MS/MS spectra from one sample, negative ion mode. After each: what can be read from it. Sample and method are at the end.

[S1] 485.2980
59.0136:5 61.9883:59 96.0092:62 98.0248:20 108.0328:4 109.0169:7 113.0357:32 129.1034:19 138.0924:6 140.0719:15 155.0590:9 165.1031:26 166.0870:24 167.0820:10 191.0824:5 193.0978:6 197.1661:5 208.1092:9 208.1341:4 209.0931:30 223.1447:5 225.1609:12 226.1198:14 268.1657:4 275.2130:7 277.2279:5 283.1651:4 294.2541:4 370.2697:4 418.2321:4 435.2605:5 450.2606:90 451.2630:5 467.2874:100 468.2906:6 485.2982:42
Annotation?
Neutral losses: H2O to 467.2874, H2O + NH3 to 450.2606. Ranked ion formulas (unconfirmed): C23H41N4O7- (94% of fragment height). If C23H41N4O7-: main product ions: 467.2874 C23H39N4O6-, 450.2606 C23H36N3O6-, 435.2605 C22H35N4O5-, 277.2279 C17H29N2O-, 275.2130 C17H27N2O-, 226.1198 C10H16N3O3-, 225.1609 C12H21N2O2-, 223.1447 C12H19N2O2-, 209.0931 C10H13N2O3-, 208.1341 C12H18NO2-, 208.1092 C10H14N3O2-, 197.1661 C11H21N2O-, 193.0978 C10H13N2O2-, 191.0824 C10H11N2O2-, 167.0820 C8H11N2O2-, 166.0870 C9H12NO2-, 165.1031 C9H13N2O-, 140.0719 C7H10NO2-, 138.0924 C8H12NO-, 129.1034 C6H13N2O-, 113.0357 C4H5N2O2-, 98.0248 C4H4NO2-, 96.0092 C4H2NO2-, 59.0136 C2H3O2-. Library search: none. Energy setting: 27.5.

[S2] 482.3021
58.0297:3[C2H4NO-] 72.0090:2[C2H2NO2-] 72.0453:3[C3H6NO-] 74.0247:58[C2H4NO2-] 116.0505:22[C8H6N-] 142.0661:6[C10H8N-] 159.0923:7[C10H11N2-] 203.0826:39[C11H11N2O2-] 246.7320:2 353.2446:8[C19H33N2O4-] 438.3108:5 482.3023:100[C28H40N3O4- (precursor)]
Best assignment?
C28H40N3O4-; most likely C28H41N3O4 as [M-H]-. No structure assigned. Likely class: Carboxylic acids and derivatives. Estimated probability 0.73. Energy setting: 27.5.
Possible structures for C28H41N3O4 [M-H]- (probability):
0.09 CCCCCC=CCCCCCCCC(=O)NCC(=O)NC(Cc1c[nH]c2ccccc12)C(=O)O (in silico)
0.04 CCCCC=CCCCCCCCC(=O)NC(C)C(=O)NC(Cc1c[nH]c2ccccc12)C(=O)O (in silico)
0.87 other

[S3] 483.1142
96.9601:5 133.0296:7[C8H5O2-] 177.0192:100[C9H5O4-] 339.0719:22[C15H15O9-] 381.0828:9[C17H17O10-]
What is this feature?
[M-H]- of C21H24O13; a weak lead is CC(O)(CC(=O)O)CC(=O)OCC1OC(Oc2cc3ccc(=O)oc3cc2O)C(O)C(O)C1O or something close to it. Likely class: Coumarins and derivatives. Estimated probability 0.52. Energy setting: 27.5.
Possible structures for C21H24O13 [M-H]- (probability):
0.35 CC(O)(CC(=O)O)CC(=O)OCC1OC(Oc2cc3ccc(=O)oc3cc2O)C(O)C(O)C1O
0.65 other

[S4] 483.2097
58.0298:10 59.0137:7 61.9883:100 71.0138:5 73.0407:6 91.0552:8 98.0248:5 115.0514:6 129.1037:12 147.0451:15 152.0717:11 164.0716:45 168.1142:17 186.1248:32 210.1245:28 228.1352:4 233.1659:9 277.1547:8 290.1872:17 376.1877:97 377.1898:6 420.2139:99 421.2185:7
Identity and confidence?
Fragments with one fitting formula: 168.1142 C8H14N3O-, 152.0717 C8H10NO2-, 129.1037 C6H13N2O-, 115.0514 C4H7N2O2-, 91.0552 C7H7-, 73.0407 C2H5N2O-, 59.0137 C2H3O2-, 58.0298 C2H4NO-. Ranked ion formulas (unconfirmed): C21H31N4O9- (91% of fragment height). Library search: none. Energy setting: 27.5.

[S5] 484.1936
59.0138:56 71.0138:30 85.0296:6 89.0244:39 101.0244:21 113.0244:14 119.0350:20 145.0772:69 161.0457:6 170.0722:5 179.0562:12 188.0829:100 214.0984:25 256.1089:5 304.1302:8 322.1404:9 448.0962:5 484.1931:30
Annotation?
Fragments with one fitting formula: 161.0457 C6H9O5-, 145.0772 C9H9N2-, 119.0350 C4H7O4-, 113.0244 C5H5O3-, 101.0244 C4H5O3-, 89.0244 C3H5O3-, 85.0296 C4H5O2-, 71.0138 C3H3O2-, 59.0138 C2H3O2-. Commonly read as 89.0244 (lactate), though other structures fit. Ranked ion formulas (unconfirmed): C21H30N3O10- (95% of fragment height). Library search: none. Energy setting: 27.5.

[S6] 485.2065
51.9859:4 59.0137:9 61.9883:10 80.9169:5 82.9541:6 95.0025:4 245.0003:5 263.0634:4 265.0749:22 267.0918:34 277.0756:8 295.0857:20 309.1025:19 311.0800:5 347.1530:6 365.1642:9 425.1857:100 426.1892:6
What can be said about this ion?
Neutral losses: C2H4O2 to 425.1857. Fragments with one fitting formula: 59.0137 C2H3O2-. Formula: undetermined. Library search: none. Energy setting: 27.5.

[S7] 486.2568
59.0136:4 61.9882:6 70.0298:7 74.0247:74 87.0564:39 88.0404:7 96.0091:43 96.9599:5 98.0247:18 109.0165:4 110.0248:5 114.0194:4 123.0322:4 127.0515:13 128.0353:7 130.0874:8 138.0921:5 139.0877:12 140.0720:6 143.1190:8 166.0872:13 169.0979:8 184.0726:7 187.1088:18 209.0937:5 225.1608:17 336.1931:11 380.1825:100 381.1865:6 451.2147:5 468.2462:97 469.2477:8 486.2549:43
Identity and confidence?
Neutral losses: H2O to 468.2462. Ranked ion formulas (unconfirmed): C21H36N5O8- (97% of fragment height). Top candidate: [M-H]- of C21H37N5O8. If C21H36N5O8-: fragments: 468.2462 C21H34N5O7-, 380.1825 C18H26N3O6-, 336.1931 C17H26N3O4-, 225.1608 C12H21N2O2-, 209.0937 C10H13N2O3-, 187.1088 C8H15N2O3-, 184.0726 C7H10N3O3-, 169.0979 C8H13N2O2-, 166.0872 C9H12NO2-, 143.1190 C7H15N2O-, 140.0720 C7H10NO2-, 139.0877 C7H11N2O-, 138.0921 C8H12NO-, 130.0874 C6H12NO2-, 128.0353 C5H6NO3-, 127.0515 C5H7N2O2-, 123.0322 C4H3N4O-, 114.0194 C4H4NO3-, 110.0248 C5H4NO2-, 98.0247 C4H4NO2-, 96.0091 C4H2NO2-, 88.0404 C3H6NO2-, 87.0564 C3H7N2O-, 74.0247 C2H4NO2-, 70.0298 C3H4NO-, 59.0136 C2H3O2-. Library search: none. Energy setting: 27.5.

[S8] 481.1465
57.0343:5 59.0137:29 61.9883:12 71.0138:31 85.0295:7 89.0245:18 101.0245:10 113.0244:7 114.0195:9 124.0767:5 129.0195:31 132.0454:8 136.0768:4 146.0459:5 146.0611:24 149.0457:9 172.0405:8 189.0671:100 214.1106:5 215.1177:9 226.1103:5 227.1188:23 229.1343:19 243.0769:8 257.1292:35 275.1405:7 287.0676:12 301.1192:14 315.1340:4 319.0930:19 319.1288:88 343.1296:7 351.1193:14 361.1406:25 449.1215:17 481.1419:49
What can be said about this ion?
Neutral losses: CH4O to 449.1215, C6H10O5 to 319.0930. Fragments with one fitting formula: 149.0457 C5H9O5-, 129.0195 C5H5O4-, 124.0767 C7H10NO-, 114.0195 C4H4NO3-, 113.0244 C5H5O3-, 101.0245 C4H5O3-, 89.0245 C3H5O3-, 85.0295 C4H5O2-, 71.0138 C3H3O2-, 59.0137 C2H3O2-. Commonly read as 89.0245 (lactate), though other structures fit. Formula: undetermined. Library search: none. Energy setting: 27.5.

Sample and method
Organism listed for the study: Pinellia ternata
MS platform: Q Exactive
Study: Reference metabolome of Pinellia ternata, several tissues, redundant spectra removed
